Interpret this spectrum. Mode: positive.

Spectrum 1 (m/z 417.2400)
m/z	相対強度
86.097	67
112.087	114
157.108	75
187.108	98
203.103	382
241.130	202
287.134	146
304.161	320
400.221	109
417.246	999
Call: By mass alone: 157.108 C6H13N4O+, 86.097 C5H12N+. RT = 0.6 min

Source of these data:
MS platform: Q Exactive
Run type: medium control
Medium: M solid medium
Title: Bacillus 6639
Accession: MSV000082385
